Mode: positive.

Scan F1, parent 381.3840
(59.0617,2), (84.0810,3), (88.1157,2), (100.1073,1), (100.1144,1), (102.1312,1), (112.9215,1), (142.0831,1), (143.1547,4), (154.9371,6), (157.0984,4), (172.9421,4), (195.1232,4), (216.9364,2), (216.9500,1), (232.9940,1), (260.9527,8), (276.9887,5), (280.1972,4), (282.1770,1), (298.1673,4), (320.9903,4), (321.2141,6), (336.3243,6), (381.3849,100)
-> Fragments with one fitting formula: 143.1547 C8H19N2+, 84.0810 C5H10N+. Often a marker: 84.0810 (lysine or pipecolate immonium); isomers are possible. tR 3.8 min.

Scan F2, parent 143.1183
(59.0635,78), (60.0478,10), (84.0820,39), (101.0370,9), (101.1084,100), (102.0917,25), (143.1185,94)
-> C7H15N2O+; most likely C7H14N2O as [M+H]+. No structure assigned. tR 3.5 min.

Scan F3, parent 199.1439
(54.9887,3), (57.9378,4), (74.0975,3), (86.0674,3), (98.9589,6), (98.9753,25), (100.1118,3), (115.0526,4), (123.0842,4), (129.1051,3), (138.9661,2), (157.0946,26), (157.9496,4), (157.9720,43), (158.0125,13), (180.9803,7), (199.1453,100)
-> Tentative composition C10H19N2O2+. The call may need more than this one scan. tR 3.6 min.

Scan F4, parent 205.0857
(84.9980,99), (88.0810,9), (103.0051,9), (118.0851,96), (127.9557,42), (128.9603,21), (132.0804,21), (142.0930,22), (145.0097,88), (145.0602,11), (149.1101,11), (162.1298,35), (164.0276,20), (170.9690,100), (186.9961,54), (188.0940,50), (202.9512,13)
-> Fragments with one fitting formula: 132.0804 C9H10N+. tR 3.8 min.

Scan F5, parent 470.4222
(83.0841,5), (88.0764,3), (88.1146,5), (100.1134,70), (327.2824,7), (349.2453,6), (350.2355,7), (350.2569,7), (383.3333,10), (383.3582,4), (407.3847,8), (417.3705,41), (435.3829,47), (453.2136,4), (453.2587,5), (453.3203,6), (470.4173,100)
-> Ion formula C28H56NO4+; adduct and structure open. A better scan would help confirm this. tR 3.4 min.

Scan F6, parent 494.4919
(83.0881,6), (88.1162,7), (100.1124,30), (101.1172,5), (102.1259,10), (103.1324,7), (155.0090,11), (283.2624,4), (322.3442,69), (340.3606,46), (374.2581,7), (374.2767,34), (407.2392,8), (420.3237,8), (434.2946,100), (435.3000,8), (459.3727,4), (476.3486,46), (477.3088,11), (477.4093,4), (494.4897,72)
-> Tentative composition C32H64NO2+. A better scan would help confirm this. tR 3.8 min.

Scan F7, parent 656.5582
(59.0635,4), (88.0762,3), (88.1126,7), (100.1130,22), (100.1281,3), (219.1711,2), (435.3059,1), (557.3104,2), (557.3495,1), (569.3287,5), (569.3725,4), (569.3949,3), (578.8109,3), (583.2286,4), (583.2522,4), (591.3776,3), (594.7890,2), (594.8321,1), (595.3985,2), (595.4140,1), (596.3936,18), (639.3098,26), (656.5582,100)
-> Fragments with one fitting formula: 100.1130 C6H14N+, 88.1126 C5H14N+, 88.0762 C4H10NO+. tR 3.6 min.

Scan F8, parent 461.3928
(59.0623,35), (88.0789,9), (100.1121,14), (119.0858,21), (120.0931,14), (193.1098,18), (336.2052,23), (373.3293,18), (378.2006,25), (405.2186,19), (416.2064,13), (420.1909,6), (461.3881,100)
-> Fragments with one fitting formula: 119.0858 C9H11+, 100.1121 C6H14N+. tR 3.4 min.

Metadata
Sample origin: Homo sapiens
Study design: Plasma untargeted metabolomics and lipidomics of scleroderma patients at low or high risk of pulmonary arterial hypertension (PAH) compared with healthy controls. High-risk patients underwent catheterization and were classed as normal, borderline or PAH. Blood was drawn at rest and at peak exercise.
This injection: material: plasma; clinical group: scleroderma, low risk of PAH; treatment: rest; method: reversed-phase LC-MS, positive mode, QTOF
Study: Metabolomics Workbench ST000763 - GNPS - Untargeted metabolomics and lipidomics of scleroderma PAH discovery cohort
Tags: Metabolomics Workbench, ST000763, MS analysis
